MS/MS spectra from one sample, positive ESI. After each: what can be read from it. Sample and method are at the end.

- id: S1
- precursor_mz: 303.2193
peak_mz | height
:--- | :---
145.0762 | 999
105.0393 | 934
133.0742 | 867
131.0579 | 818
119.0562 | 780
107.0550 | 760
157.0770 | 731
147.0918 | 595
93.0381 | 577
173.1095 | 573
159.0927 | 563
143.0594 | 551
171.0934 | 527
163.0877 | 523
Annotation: Small ions: 147.0918 C9H11N2+, 145.0762 C9H9N2+. RT = 4.2 min

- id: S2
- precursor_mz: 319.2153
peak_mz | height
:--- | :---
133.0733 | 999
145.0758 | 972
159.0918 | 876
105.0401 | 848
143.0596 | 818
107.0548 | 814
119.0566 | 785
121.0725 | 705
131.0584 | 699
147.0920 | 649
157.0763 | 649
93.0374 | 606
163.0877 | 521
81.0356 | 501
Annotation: Small ions: 159.0918 C10H11N2+, 157.0763 C10H9N2+, 147.0920 C9H11N2+, 145.0758 C9H9N2+. Possible markers: 159.0918 (tryptophan immonium). RT = 4.0 min

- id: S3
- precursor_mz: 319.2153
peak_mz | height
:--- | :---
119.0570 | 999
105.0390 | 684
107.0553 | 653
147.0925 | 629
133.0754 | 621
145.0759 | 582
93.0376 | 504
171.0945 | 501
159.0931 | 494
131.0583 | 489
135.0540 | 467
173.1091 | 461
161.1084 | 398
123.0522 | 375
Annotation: Small ions: 145.0759 C9H9N2+. RT = 4.1 min

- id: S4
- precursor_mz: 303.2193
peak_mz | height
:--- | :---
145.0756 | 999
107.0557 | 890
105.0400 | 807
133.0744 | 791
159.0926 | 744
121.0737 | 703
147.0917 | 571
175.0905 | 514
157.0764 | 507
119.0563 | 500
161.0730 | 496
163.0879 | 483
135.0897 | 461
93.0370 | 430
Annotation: Small ions: 157.0764 C10H9N2+, 147.0917 C9H11N2+, 145.0756 C9H9N2+. RT = 4.1 min

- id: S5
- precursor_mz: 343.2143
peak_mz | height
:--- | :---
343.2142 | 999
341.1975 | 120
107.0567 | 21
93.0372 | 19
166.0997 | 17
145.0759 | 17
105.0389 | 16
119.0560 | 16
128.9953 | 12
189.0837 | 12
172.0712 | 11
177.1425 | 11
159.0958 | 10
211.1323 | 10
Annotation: Small ions: 145.0759 C9H9N2+. RT = 4.4 min

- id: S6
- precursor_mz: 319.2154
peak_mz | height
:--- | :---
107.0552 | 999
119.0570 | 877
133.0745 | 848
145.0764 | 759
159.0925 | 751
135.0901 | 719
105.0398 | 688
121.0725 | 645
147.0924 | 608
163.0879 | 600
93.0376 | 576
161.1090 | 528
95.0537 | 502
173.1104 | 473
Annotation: Small ions: 145.0764 C9H9N2+. RT = 4.4 min

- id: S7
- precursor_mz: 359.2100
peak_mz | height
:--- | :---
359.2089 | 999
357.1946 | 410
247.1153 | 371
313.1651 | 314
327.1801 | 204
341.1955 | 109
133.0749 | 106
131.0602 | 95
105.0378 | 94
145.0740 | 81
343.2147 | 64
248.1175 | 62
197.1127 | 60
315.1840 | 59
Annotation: Small ions: 131.0602 C8H7N2+. RT = 4.0 min

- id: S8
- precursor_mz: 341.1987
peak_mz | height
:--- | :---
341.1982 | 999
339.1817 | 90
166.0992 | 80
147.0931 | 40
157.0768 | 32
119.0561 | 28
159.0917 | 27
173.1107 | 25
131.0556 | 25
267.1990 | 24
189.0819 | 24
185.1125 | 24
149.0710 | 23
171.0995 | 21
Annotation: Small ions: 159.0917 C10H11N2+. Possible markers: 159.0917 (tryptophan immonium). RT = 4.4 min

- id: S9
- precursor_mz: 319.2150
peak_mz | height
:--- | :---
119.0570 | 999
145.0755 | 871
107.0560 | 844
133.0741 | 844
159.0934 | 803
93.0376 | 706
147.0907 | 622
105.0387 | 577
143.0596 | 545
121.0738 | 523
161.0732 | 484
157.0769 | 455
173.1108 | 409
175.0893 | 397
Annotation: Small ions: 145.0755 C9H9N2+. RT = 4.0 min

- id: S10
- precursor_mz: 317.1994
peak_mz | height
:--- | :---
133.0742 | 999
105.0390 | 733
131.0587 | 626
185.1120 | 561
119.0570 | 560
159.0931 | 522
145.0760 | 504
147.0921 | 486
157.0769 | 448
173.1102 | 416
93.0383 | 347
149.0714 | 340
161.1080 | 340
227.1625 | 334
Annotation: Small ions: 147.0921 C9H11N2+, 145.0760 C9H9N2+. RT = 4.3 min

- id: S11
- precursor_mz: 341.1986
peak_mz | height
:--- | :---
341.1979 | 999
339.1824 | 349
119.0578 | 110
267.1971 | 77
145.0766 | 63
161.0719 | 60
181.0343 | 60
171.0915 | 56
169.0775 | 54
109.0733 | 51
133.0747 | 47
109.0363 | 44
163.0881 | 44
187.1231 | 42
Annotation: Mass differences fit C2H2O3 to 267.1971. Small ions: 171.0915 C11H11N2+, 145.0766 C9H9N2+. RT = 3.9 min

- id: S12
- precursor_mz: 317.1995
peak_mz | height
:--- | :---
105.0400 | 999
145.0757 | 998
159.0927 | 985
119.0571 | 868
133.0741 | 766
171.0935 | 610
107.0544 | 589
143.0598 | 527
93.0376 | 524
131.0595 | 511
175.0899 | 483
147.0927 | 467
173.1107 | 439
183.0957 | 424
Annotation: Small ions: 145.0757 C9H9N2+. RT = 4.3 min

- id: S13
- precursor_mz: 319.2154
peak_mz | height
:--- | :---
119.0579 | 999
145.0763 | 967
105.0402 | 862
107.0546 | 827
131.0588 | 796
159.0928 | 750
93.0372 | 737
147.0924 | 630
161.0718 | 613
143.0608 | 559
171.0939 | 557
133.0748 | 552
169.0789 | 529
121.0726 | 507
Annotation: Small ions: 145.0763 C9H9N2+, 143.0608 C9H7N2+. RT = 4.2 min

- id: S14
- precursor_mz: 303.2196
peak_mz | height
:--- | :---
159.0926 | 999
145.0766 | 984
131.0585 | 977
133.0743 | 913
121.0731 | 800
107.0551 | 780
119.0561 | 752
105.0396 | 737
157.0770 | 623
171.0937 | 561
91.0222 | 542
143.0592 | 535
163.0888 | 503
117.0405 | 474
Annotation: Unassigned. RT = 4.2 min

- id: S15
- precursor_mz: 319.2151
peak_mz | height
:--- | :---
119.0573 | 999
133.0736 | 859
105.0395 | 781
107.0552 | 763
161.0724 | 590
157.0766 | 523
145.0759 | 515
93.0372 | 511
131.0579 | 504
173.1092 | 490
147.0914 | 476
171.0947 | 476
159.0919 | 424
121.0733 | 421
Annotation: Small ions: 159.0919 C10H11N2+, 157.0766 C10H9N2+, 147.0914 C9H11N2+, 145.0759 C9H9N2+. Possible markers: 159.0919 (tryptophan immonium). RT = 3.9 min

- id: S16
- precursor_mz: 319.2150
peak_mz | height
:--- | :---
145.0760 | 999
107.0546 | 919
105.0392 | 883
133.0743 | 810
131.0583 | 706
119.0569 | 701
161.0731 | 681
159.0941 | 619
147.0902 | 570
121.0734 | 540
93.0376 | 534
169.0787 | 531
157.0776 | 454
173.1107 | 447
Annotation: Small ions: 145.0760 C9H9N2+. RT = 4.2 min

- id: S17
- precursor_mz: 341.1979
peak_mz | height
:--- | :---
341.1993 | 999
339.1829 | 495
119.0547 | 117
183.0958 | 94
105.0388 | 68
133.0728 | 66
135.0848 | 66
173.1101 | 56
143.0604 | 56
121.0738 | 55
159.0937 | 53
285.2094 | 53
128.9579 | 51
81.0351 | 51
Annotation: Small ions: 143.0604 C9H7N2+. RT = 4.1 min

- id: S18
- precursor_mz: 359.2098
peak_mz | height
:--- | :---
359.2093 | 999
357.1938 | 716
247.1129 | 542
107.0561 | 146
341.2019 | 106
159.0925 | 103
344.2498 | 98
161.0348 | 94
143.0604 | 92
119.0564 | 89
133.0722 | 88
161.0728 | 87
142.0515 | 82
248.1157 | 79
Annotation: Small ions: 143.0604 C9H7N2+. Candidate ion formulas, none certain: C17H32N2O4P+, score 0.16. RT = 4.0 min

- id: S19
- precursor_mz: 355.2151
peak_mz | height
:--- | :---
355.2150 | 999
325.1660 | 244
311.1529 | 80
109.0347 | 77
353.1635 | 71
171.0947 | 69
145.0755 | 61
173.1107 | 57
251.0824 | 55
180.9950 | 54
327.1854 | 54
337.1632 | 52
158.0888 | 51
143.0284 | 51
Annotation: Small ions: 145.0755 C9H9N2+. RT = 4.1 min

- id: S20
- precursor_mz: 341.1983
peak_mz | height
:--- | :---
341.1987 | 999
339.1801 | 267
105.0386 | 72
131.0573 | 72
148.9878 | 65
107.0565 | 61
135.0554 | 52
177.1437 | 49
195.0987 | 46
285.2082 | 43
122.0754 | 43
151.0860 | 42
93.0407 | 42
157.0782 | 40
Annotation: Unknown. RT = 3.9 min

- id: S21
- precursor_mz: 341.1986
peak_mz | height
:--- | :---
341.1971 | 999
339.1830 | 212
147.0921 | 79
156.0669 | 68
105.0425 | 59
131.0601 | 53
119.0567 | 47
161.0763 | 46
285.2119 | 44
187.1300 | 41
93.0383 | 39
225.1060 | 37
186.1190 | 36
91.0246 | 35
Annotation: Small ions: 147.0921 C9H11N2+, 131.0601 C8H7N2+. RT = 4.3 min

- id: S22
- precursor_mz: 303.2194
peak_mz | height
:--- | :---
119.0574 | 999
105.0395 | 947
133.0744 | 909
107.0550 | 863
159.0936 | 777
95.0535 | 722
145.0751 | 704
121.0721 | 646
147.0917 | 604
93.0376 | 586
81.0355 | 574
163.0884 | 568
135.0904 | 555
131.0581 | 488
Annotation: Small ions: 147.0917 C9H11N2+. RT = 3.9 min

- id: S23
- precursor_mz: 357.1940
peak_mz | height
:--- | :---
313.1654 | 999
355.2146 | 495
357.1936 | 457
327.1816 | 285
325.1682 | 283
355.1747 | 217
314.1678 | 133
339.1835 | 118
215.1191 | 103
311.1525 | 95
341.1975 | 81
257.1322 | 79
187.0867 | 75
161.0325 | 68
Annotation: Mass differences fit H2O to 339.1835, CH4O to 325.1682. RT = 4.1 min

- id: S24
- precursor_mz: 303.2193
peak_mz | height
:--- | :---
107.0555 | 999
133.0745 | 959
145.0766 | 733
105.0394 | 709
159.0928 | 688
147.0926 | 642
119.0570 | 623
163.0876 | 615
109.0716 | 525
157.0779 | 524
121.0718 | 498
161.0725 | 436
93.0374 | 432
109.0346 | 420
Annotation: Small ions: 145.0766 C9H9N2+. RT = 3.9 min

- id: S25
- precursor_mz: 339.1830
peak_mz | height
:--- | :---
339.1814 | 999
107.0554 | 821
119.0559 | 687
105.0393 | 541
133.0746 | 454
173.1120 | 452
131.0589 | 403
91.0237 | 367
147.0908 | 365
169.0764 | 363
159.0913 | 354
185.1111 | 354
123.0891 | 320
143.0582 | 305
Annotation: Small ions: 169.0764 C11H9N2+, 159.0913 C10H11N2+. Possible markers: 159.0913 (tryptophan immonium). RT = 4.0 min

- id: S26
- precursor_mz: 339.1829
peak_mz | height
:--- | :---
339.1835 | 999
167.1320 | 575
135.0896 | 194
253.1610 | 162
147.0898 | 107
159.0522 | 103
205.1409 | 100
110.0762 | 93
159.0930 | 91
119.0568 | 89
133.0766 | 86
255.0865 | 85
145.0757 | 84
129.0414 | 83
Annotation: Small ions: 145.0757 C9H9N2+. RT = 4.3 min

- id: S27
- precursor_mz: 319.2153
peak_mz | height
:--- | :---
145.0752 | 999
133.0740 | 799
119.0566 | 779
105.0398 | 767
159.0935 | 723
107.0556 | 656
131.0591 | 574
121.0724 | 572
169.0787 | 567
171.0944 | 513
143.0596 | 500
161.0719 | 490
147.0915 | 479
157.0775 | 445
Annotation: Small ions: 147.0915 C9H11N2+. RT = 4.2 min

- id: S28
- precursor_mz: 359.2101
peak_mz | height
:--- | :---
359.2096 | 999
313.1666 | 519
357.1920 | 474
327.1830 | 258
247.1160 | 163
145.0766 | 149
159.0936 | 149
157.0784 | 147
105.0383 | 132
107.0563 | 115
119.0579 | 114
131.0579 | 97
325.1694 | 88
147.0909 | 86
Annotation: Mass differences fit CH4O to 327.1830, C2H6O to 313.1666. Small ions: 145.0766 C9H9N2+. RT = 4.1 min

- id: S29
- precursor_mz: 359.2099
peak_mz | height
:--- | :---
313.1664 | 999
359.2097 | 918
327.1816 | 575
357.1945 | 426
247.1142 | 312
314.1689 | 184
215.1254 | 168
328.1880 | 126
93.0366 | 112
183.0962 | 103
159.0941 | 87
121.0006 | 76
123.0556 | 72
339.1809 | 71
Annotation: Mass differences fit C2H6O to 313.1664. Small ions: 123.0556 C6H7N2O+. RT = 4.0 min

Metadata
Organism or sample type: Sarcophyton glaucum
MS platform: maXis
Strain: S. glaucum clade F
Setting: KB Channel
Extract: dichloromethane-methanol (1:1)
Latitude and longitude as deposited: 7.31 N, 134.52 E
Method: C18 reverse phase, ESI positive, maXis
Material: soft coral crude extract
Project: Sarcophyton coral samples from Palau
Keywords: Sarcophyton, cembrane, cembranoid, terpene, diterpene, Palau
